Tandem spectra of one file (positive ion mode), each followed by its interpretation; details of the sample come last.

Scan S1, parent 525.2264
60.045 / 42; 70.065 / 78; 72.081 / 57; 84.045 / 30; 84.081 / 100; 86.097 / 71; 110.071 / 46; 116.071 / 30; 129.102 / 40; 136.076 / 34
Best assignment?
Ion formula probably C20H34N6NaO9+. Another ion of the same compound would help confirm this. Estimated probability 0.71. tR 1.5 min.
Peaks: 136.076 C8H10NO+; 116.071 C5H10NO2+; 110.071 C5H8N3+; 86.097 C5H12N+; 84.081 C5H10N+; 84.045 C4H6NO+; 72.081 C4H10N+; 70.065 C4H8N+; 60.045 C2H6NO+

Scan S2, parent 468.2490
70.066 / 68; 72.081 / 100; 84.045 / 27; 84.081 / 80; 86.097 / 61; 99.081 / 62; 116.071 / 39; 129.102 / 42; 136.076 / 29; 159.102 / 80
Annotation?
Low-mass fragments fit 116.071 C5H10NO2+, 86.097 C5H12N+, 84.081 C5H10N+, 84.045 C4H6NO+, 72.081 C4H10N+, 70.066 C4H8N+. Commonly read as 86.097 (leucine or isoleucine immonium), 84.081 (lysine or pipecolate immonium), 84.045 (glutamate or glutamine fragment), though other structures fit. Formula candidates: C26H34N3O5+, score 0.39. tR 1.6 min.

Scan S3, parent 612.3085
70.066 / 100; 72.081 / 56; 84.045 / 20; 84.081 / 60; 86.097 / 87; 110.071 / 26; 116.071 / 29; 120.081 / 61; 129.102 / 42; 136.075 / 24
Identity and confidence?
Low-mass fragments fit 116.071 C5H10NO2+, 86.097 C5H12N+, 84.081 C5H10N+, 84.045 C4H6NO+, 72.081 C4H10N+, 70.066 C4H8N+. Commonly read as 86.097 (leucine or isoleucine immonium), 84.081 (lysine or pipecolate immonium), 84.045 (glutamate or glutamine fragment), though other structures fit. tR 2.2 min.

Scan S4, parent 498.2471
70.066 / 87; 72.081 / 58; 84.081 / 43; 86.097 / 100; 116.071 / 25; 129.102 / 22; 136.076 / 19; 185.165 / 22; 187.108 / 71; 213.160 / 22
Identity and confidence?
Low-mass fragments fit 116.071 C5H10NO2+, 86.097 C5H12N+, 84.081 C5H10N+, 72.081 C4H10N+, 70.066 C4H8N+. Commonly read as 86.097 (leucine or isoleucine immonium), 84.081 (lysine or pipecolate immonium), 70.066 (proline immonium), though other structures fit. tR 2.2 min.

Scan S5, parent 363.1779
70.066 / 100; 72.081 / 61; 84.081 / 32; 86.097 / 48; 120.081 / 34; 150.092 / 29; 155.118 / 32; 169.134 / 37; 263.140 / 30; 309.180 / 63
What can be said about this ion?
Low-mass fragments fit 86.097 C5H12N+, 84.081 C5H10N+, 72.081 C4H10N+, 70.066 C4H8N+. Commonly read as 86.097 (leucine or isoleucine immonium), 84.081 (lysine or pipecolate immonium), 70.066 (proline immonium), though other structures fit. tR 2.3 min.

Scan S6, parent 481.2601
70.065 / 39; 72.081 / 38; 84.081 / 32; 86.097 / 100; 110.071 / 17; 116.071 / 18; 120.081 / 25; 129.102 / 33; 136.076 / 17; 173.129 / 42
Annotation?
Low-mass fragments fit 116.071 C5H10NO2+, 86.097 C5H12N+, 84.081 C5H10N+, 72.081 C4H10N+, 70.065 C4H8N+. Commonly read as 86.097 (leucine or isoleucine immonium), 84.081 (lysine or pipecolate immonium), 70.065 (proline immonium), though other structures fit. tR 2.3 min.

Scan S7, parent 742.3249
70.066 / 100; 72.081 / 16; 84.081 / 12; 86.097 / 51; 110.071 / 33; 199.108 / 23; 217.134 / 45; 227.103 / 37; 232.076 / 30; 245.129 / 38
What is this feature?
Ion formula probably C36H48N5O12+. Another ion of the same compound would help confirm this. Estimated probability 0.59. tR 2.4 min.
Peaks: 245.129 C14H17N2O2+; 232.076 C16H10NO+; 227.103 C10H15N2O4+; 217.134 C13H17N2O+; 199.108 C9H15N2O3+; 110.071 C5H8N3+; 86.097 C5H12N+; 84.081 C5H10N+; 72.081 C4H10N+; 70.066 C4H8N+

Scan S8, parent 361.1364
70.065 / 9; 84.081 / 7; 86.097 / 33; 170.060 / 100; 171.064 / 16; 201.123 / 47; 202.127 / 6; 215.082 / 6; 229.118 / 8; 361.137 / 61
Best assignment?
Ion C16H22N2NaO6+, likely [M+Na]+ of C16H22N2O6; structure open. Another ion of the same compound would help confirm this. Estimated probability 0.76. tR 2.4 min.
Peaks: 361.137 C16H22N2NaO6+ (precursor); 229.118 C10H17N2O4+; 201.123 C9H17N2O3+; 170.060 C11H8NO+; 86.097 C5H12N+; 84.081 C5H10N+; 70.065 C4H8N+

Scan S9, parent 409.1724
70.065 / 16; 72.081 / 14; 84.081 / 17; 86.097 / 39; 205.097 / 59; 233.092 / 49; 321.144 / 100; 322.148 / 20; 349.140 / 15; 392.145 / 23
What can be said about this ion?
Precursor loses NH3 to 392.145. Formula candidates: C18H25N4O7+, score 0.65. Assuming C18H25N4O7+: peaks explained: 392.145 C18H22N3O7+, 349.140 C17H21N2O6+, 321.144 C16H21N2O5+, 233.092 C12H13N2O3+, 205.097 C11H13N2O2+, 86.097 C5H12N+, 84.081 C5H10N+, 72.081 C4H10N+, 70.065 C4H8N+. tR 2.4 min.

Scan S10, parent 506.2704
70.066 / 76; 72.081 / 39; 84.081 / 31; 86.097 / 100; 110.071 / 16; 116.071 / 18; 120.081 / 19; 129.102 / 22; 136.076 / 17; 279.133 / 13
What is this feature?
Ion formula probably C25H37N4O7+. What was isolated is the M+1 isotope of that ion. Estimated probability 0.56. tR 2.4 min.

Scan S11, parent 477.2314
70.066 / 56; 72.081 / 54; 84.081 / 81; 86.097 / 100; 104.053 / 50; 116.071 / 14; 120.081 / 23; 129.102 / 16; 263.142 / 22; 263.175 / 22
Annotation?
Low-mass fragments fit 116.071 C5H10NO2+, 86.097 C5H12N+, 84.081 C5H10N+, 72.081 C4H10N+, 70.066 C4H8N+. Commonly read as 86.097 (leucine or isoleucine immonium), 84.081 (lysine or pipecolate immonium), 70.066 (proline immonium), though other structures fit. tR 2.4 min.

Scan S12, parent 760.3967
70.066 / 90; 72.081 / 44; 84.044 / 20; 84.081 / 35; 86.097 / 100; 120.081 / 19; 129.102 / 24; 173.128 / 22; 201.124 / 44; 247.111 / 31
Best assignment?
Low-mass fragments fit 86.097 C5H12N+, 84.081 C5H10N+, 84.044 C4H6NO+, 72.081 C4H10N+, 70.066 C4H8N+. Commonly read as 86.097 (leucine or isoleucine immonium), 84.081 (lysine or pipecolate immonium), 84.044 (glutamate or glutamine fragment), though other structures fit. tR 2.5 min.

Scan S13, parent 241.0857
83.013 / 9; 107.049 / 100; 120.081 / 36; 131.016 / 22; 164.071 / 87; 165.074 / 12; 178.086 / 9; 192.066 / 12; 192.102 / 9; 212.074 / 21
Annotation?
Low-mass fragments fit 83.013 C4H3O2+. tR 2.5 min.

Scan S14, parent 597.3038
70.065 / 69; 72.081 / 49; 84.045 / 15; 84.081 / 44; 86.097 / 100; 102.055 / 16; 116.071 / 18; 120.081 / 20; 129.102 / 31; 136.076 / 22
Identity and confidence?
Low-mass fragments fit 116.071 C5H10NO2+, 102.055 C4H8NO2+, 86.097 C5H12N+, 84.081 C5H10N+, 84.045 C4H6NO+, 72.081 C4H10N+, 70.065 C4H8N+. Commonly read as 86.097 (leucine or isoleucine immonium), 84.081 (lysine or pipecolate immonium), 84.045 (glutamate or glutamine fragment), though other structures fit. tR 2.5 min.

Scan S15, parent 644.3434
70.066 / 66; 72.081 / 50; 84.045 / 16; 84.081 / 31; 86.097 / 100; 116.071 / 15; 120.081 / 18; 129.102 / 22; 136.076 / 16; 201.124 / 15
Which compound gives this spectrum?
Low-mass fragments fit 116.071 C5H10NO2+, 86.097 C5H12N+, 84.081 C5H10N+, 84.045 C4H6NO+, 72.081 C4H10N+, 70.066 C4H8N+. Commonly read as 86.097 (leucine or isoleucine immonium), 84.081 (lysine or pipecolate immonium), 84.045 (glutamate or glutamine fragment), though other structures fit. tR 2.6 min.

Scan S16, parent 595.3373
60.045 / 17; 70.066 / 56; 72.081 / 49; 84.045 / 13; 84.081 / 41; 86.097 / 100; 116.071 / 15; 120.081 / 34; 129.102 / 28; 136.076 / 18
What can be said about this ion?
Low-mass fragments fit 116.071 C5H10NO2+, 86.097 C5H12N+, 84.081 C5H10N+, 84.045 C4H6NO+, 72.081 C4H10N+, 70.066 C4H8N+, 60.045 C2H6NO+. Commonly read as 86.097 (leucine or isoleucine immonium), 84.081 (lysine or pipecolate immonium), 70.066 (proline immonium), though other structures fit. tR 2.7 min.

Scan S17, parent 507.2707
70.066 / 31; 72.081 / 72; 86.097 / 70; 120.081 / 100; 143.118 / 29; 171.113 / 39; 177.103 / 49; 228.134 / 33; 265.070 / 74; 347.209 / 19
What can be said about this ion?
Low-mass fragments fit 86.097 C5H12N+, 72.081 C4H10N+, 70.066 C4H8N+. Commonly read as 86.097 (leucine or isoleucine immonium), 70.066 (proline immonium), though other structures fit. Formula candidates: C26H39N2O8+, score 0.14. tR 2.7 min.

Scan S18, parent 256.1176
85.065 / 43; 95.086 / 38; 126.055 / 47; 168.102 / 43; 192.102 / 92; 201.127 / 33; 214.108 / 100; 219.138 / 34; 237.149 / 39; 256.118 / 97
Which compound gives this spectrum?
Ion formula probably C12H18NO5+. Estimated probability 0.80. tR 2.7 min.
Peaks: 256.118 C12H18NO5+ (precursor); 214.108 C10H16NO4+ loss of C2H2O; 192.102 C11H14NO2+ loss of CH2O2 + H2O; 168.102 C9H14NO2+ loss of C3H4O3; 126.055 C6H8NO2+; 95.086 C7H11+; 85.065 C5H9O+

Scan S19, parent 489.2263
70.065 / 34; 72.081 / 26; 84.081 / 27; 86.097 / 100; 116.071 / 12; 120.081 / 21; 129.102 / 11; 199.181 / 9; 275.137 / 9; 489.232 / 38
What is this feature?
Low-mass fragments fit 116.071 C5H10NO2+, 86.097 C5H12N+, 84.081 C5H10N+, 72.081 C4H10N+, 70.065 C4H8N+. Commonly read as 86.097 (leucine or isoleucine immonium), 84.081 (lysine or pipecolate immonium), 70.065 (proline immonium), though other structures fit. tR 2.8 min.

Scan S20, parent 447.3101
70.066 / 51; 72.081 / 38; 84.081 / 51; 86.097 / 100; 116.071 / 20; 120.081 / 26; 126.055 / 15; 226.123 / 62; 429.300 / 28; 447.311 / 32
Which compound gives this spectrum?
Precursor loses H2O to 429.300. Low-mass fragments fit 116.071 C5H10NO2+, 86.097 C5H12N+, 84.081 C5H10N+, 72.081 C4H10N+, 70.066 C4H8N+. Commonly read as 86.097 (leucine or isoleucine immonium), 84.081 (lysine or pipecolate immonium), 70.066 (proline immonium), though other structures fit. tR 2.8 min.

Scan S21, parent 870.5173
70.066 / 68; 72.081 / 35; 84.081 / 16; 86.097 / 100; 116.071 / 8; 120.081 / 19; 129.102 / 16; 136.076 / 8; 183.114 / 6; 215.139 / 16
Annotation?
Low-mass fragments fit 116.071 C5H10NO2+, 86.097 C5H12N+, 84.081 C5H10N+, 72.081 C4H10N+, 70.066 C4H8N+. Commonly read as 86.097 (leucine or isoleucine immonium), 84.081 (lysine or pipecolate immonium), 70.066 (proline immonium), though other structures fit. tR 2.9 min.

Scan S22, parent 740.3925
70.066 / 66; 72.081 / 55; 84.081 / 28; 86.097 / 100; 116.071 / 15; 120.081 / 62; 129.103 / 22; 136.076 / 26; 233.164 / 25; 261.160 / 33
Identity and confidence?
Low-mass fragments fit 116.071 C5H10NO2+, 86.097 C5H12N+, 84.081 C5H10N+, 72.081 C4H10N+, 70.066 C4H8N+. Commonly read as 86.097 (leucine or isoleucine immonium), 84.081 (lysine or pipecolate immonium), 70.066 (proline immonium), though other structures fit. tR 3.0 min.

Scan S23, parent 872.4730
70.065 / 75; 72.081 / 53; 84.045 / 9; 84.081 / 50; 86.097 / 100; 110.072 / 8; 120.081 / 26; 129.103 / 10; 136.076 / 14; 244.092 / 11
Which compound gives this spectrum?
Low-mass fragments fit 86.097 C5H12N+, 84.081 C5H10N+, 84.045 C4H6NO+, 72.081 C4H10N+, 70.065 C4H8N+. Commonly read as 86.097 (leucine or isoleucine immonium), 84.081 (lysine or pipecolate immonium), 70.065 (proline immonium), though other structures fit. tR 3.0 min.

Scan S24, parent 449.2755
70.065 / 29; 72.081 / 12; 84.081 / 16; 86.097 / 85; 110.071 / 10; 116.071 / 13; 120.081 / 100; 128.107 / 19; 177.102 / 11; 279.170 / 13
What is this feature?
Ion C23H37N4O5+, likely [M+H]+ of C23H36N4O5; structure open. Estimated probability 0.74. tR 3.0 min.
Peaks: 279.170 C15H23N2O3+; 177.102 C10H13N2O+; 128.107 C7H14NO+; 116.071 C5H10NO2+; 110.071 C5H8N3+; 86.097 C5H12N+; 84.081 C5H10N+; 72.081 C4H10N+; 70.065 C4H8N+

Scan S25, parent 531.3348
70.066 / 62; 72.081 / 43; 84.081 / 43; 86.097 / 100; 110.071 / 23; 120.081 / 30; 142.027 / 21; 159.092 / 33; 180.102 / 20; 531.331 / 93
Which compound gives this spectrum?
Low-mass fragments fit 159.092 C10H11N2+, 86.097 C5H12N+, 84.081 C5H10N+, 72.081 C4H10N+, 70.066 C4H8N+. Commonly read as 159.092 (tryptophan immonium), 86.097 (leucine or isoleucine immonium), 84.081 (lysine or pipecolate immonium), though other structures fit. tR 3.2 min.

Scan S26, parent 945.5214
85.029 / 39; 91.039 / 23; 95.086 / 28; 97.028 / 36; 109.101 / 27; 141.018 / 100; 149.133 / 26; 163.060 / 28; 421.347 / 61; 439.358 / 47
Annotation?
Low-mass fragments fit 149.133 C11H17+, 109.101 C8H13+, 95.086 C7H11+, 91.039 C3H7O3+, 85.029 C4H5O2+. tR 3.2 min.

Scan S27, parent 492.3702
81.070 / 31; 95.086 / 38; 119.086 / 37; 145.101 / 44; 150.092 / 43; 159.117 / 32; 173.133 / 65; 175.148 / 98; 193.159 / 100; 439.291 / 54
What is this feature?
Low-mass fragments fit 173.133 C13H17+, 159.117 C12H15+, 145.101 C11H13+, 119.086 C9H11+, 95.086 C7H11+, 81.070 C6H9+. Formula candidates: C29H50NO5+, score 0.35. tR 3.9 min.

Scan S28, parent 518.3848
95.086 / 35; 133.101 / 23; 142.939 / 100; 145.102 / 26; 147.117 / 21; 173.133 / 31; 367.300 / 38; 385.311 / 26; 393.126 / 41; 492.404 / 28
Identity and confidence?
Low-mass fragments fit 173.133 C13H17+, 147.117 C11H15+, 145.102 C11H13+, 133.101 C10H13+, 95.086 C7H11+. tR 4.3 min.

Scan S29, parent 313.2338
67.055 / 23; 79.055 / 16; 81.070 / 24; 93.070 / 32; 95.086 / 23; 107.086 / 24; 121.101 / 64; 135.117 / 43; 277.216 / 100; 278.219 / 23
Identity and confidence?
Low-mass fragments fit 107.086 C8H11+, 95.086 C7H11+, 93.070 C7H9+, 81.070 C6H9+, 79.055 C6H7+, 67.055 C5H7+. tR 4.4 min.

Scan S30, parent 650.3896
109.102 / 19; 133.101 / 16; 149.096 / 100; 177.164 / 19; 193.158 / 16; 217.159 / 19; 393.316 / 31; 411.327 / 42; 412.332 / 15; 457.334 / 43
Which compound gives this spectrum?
Ion C35H56NO10+, likely [M+NH4]+ of C35H52O10; structure open. Estimated probability 0.89. tR 4.5 min.
Peaks: 457.334 C29H45O4+; 411.327 C28H43O2+; 393.316 C28H41O+; 217.159 C15H21O+; 193.158 C13H21O+; 177.164 C13H21+; 149.096 C10H13O+; 133.101 C10H13+; 109.102 C8H13+

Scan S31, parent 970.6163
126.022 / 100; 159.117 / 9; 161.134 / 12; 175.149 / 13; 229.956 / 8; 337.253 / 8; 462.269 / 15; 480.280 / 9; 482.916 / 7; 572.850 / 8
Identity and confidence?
Low-mass fragments fit 161.134 C12H17+, 159.117 C12H15+. tR 5.1 min.

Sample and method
Species: Mus musculus
Mass spectrometer: Q Exactive
Sample: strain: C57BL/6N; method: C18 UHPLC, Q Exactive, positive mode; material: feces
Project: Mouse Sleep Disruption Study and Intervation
